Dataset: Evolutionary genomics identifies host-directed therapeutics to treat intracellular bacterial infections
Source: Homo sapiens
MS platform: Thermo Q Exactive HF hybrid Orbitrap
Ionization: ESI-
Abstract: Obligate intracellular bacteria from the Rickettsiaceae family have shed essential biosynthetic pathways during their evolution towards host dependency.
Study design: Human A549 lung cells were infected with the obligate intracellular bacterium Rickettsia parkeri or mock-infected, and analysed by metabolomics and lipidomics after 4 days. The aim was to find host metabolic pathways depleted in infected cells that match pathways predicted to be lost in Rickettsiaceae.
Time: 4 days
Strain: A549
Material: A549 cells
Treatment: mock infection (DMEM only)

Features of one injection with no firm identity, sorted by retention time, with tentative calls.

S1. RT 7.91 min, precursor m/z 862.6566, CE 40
71.013:15 89.023:10[C3H5O3-] 101.023:13[C4H5O3-] 119.034:9 301.773:10 301.810:11 337.348:8 646.611:14 826.679:100[C48H92NO9- (loss of HCl)] 862.653:40[precursor]
Interpretation: Likely the lipid HexCer 42:1;O3 (C48H93NO9, [M+Cl]-). Confidence 0.73.

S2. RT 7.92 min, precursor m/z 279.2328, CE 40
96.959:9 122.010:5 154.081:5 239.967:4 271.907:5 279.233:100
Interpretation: Ion formula C18H31O2-; adduct and structure open. Possibly formed in the source.

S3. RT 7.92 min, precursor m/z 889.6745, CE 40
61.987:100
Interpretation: Best ion formula, uncertain: C49H95NO10P-. The selected precursor is its M+1 isotope peak.

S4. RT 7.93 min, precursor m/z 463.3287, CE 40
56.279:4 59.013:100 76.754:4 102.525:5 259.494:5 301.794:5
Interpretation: Best ion formula, uncertain: C24H47O8-. This scan alone may not settle the call.

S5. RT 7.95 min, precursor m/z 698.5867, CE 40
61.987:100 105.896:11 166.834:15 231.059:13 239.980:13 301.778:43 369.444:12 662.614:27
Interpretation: Likely inorganic or metal-containing ion. Confidence 0.80.

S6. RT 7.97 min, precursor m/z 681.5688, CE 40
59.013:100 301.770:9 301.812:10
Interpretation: Best ion formula, uncertain: C41H77O7-. This scan alone may not settle the call.

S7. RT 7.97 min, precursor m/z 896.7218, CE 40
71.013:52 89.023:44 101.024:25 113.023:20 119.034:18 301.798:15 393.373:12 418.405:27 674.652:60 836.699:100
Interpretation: A weak lead: HexCer 44:2;O2, C50H95NO8, [M+CH3COO]-.

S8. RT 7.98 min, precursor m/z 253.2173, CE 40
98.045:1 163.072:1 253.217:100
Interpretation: Best ion formula, uncertain: C16H29O2-. This scan alone may not settle the call.
